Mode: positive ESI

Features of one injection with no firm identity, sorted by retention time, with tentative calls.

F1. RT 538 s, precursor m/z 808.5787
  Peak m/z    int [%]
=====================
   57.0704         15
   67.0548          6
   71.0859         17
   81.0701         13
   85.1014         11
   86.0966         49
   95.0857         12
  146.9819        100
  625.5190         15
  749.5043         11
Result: Likely formula C44H84NO8P ([M+Na]+, ion C44H84NNaO8P+). Likely class: Glycerophospholipids. Confidence 0.82.
Peaks:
146.9819 C2H5NaO4P+
95.0857 C7H11+
86.0966 C5H12N+
85.1014 C6H13+
81.0701 C6H9+
71.0859 C5H11+
67.0548 C5H7+
57.0704 C4H9+

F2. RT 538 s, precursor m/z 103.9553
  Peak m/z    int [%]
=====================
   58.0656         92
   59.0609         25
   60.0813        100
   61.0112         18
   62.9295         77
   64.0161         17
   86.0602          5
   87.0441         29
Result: No confident match or formula.

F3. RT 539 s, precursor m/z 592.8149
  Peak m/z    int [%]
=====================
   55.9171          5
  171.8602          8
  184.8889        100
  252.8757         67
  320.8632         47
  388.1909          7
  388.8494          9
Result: Reads as inorganic or metal-containing ion. Confidence 0.80.

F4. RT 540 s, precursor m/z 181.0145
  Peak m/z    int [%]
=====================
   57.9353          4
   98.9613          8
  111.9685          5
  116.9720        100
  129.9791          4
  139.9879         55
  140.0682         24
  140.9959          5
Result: Reads as inorganic or metal-containing ion. Confidence 0.80.

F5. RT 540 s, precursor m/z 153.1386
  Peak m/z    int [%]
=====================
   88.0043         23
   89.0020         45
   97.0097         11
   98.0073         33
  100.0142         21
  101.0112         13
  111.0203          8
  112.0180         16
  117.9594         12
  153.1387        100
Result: Best ion formula, uncertain: C9H17N2+. This ion alone may not settle the call. Some main peaks are unassigned, so the spectrum may be mixed.

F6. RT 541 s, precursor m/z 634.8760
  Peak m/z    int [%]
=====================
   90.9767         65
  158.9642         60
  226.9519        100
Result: Reads as inorganic or metal-containing ion. Confidence 0.80.

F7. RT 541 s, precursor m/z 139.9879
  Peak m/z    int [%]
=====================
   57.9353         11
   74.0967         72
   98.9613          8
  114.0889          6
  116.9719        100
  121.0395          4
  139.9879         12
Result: Reads as inorganic or metal-containing ion. This scan alone may not settle the call. Confidence 0.78.

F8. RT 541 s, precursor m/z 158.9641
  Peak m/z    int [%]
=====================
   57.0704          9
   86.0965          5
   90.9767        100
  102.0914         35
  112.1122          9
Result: Reads as inorganic or metal-containing ion. This scan alone may not settle the call. Confidence 0.78.

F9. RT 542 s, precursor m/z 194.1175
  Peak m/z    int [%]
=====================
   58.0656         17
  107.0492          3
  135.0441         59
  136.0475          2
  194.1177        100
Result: [M]+ of C11H16NO2; best candidate, uncertain: (4-carboxyphenyl)methyl-trimethylazanium, C[N+](C)(C)Cc1ccc(C(=O)O)cc1. Confidence 0.58.
Candidates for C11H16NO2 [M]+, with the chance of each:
(4-carboxyphenyl)methyl-trimethylazanium, C[N+](C)(C)Cc1ccc(C(=O)O)cc1, p=58%
(3-carboxyphenyl)methyl-trimethylazanium, C[N+](C)(C)Cc1cccc(C(=O)O)c1, p=6%
something else, p=36%
Peaks:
194.1177 C11H16NO2+ precursor
135.0441 C8H7O2+ loss of C3H9N
107.0492 C7H7O+ loss of C4H9NO
58.0656 C3H8N+ loss of C8H8O2

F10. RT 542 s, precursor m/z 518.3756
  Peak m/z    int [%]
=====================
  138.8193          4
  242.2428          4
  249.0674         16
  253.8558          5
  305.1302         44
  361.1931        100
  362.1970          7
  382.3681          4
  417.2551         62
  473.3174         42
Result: Neutral losses: C2H7N to 473.3174. Candidate ion formulas, none certain: C31H53NO3P+ (67% of fragment height).

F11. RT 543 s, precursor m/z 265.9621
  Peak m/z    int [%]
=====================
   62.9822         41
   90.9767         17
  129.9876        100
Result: Reads as inorganic or metal-containing ion. Confidence 0.80.

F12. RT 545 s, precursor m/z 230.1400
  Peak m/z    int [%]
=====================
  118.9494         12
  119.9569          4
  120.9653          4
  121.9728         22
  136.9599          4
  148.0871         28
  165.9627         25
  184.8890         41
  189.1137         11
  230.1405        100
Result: Best ion formula, uncertain: C12H16N5+. This ion alone may not settle the call.

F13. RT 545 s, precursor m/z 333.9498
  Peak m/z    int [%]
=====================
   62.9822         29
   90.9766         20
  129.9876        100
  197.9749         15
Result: Reads as inorganic or metal-containing ion. Confidence 0.80.

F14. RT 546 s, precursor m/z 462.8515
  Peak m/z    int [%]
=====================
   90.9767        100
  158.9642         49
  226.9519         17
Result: Probably not a sample metabolite as such: salt cluster ion, C4H8O10Cl2Na6K+. Confidence 0.87.

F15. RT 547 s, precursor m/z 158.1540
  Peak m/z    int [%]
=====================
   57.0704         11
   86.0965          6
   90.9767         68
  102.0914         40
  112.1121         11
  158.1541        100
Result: Likely formula C9H19NO ([M+H]+, ion C9H20NO+).

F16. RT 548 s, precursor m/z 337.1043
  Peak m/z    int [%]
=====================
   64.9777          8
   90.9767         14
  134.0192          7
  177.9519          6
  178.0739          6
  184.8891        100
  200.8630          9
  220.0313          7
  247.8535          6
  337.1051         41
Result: Ion formula C18H18NaO5+; adduct and structure open. This ion alone may not settle the call. Some main peaks are unassigned, so the spectrum may be mixed.

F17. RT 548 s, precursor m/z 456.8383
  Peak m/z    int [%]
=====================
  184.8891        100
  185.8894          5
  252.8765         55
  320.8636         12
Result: Reads as inorganic or metal-containing ion. Confidence 0.80.

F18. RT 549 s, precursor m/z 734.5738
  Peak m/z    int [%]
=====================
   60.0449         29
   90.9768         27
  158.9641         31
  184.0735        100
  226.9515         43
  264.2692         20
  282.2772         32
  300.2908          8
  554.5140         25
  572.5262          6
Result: Fragments with one fitting formula: 60.0449 C2H6NO+.

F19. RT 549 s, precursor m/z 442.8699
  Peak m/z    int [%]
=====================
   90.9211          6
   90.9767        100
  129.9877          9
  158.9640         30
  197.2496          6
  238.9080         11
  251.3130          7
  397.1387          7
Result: Probably not a sample metabolite as such: salt cluster ion, C2H3N2O12F3PNa3K+. Confidence 0.86.

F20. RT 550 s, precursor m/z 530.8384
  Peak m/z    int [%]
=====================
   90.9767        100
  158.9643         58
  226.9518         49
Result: Probably not a sample metabolite as such: salt cluster ion, C5H9O12Cl2Na7K+. Confidence 0.85.

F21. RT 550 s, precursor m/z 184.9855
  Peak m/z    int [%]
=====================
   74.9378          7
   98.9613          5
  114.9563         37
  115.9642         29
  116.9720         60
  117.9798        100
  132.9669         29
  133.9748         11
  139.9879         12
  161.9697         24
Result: Reads as inorganic or metal-containing ion. Confidence 0.80.

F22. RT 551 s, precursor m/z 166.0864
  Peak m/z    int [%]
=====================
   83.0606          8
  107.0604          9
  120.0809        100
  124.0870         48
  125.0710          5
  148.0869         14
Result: [M+H]+ of C9H11NO2; best candidate, uncertain: Phenylalanine, NC(Cc1ccccc1)C(=O)O. Likely class: Carboxylic acids and derivatives. Confidence 0.67.
Candidates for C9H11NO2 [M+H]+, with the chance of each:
Phenylalanine, NC(Cc1ccccc1)C(=O)O, p=67%
something else, p=33%
Peaks:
120.0809 C8H10N+ loss of CH2O2

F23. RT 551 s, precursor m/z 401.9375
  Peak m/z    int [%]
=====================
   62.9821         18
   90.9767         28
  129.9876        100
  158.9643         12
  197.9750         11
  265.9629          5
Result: Reads as inorganic or metal-containing ion. Confidence 0.80.

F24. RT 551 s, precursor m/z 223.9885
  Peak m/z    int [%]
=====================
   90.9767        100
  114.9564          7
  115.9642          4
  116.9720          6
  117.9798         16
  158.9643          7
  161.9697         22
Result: Reads as inorganic or metal-containing ion. Confidence 0.80.

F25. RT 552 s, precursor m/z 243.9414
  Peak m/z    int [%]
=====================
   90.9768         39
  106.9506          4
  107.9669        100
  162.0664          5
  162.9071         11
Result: Reads as inorganic or metal-containing ion. Confidence 0.80.

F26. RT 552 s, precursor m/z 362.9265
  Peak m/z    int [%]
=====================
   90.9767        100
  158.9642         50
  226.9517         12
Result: Probably not a sample metabolite as such: salt cluster ion, C5H5O10Na6+. Confidence 0.94.

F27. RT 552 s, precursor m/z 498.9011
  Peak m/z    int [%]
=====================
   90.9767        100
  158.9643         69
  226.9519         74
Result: Probably not a sample metabolite as such: salt cluster ion, C7H3O10F6Na6+. Confidence 0.96.

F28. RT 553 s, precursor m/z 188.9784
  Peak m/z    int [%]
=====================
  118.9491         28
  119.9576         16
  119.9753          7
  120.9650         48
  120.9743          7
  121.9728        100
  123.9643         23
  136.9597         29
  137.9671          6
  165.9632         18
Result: Reads as inorganic or metal-containing ion. Confidence 0.80.

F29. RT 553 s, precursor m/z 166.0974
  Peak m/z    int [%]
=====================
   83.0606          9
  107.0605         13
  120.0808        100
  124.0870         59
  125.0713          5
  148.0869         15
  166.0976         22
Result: Likely formula C8H11N3O ([M+H]+, ion C8H12N3O+).

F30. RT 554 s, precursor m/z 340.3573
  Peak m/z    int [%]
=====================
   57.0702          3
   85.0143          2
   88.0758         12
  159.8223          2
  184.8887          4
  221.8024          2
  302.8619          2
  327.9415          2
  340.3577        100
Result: Best ion formula, uncertain: C22H46NO+.

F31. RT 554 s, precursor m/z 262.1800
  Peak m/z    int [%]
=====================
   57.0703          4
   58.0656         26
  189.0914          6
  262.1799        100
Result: Best ion formula, uncertain: C16H24NO2+. Confidence 0.80.
Peaks:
262.1799 C16H24NO2+ precursor
189.0914 C12H13O2+ loss of C4H11N
58.0656 C3H8N+
57.0703 C4H9+

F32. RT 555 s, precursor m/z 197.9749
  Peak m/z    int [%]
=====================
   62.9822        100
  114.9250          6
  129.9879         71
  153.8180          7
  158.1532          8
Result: Reads as inorganic or metal-containing ion. This scan alone may not settle the call. Confidence 0.78.

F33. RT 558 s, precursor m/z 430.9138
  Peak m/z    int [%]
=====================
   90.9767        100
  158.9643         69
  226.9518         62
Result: Probably not a sample metabolite as such: salt cluster ion, C6H6O12Na7+. Confidence 0.84.

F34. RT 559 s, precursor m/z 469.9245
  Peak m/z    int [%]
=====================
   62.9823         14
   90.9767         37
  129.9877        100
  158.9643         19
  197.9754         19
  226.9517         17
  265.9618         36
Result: Reads as inorganic or metal-containing ion. Confidence 0.80.
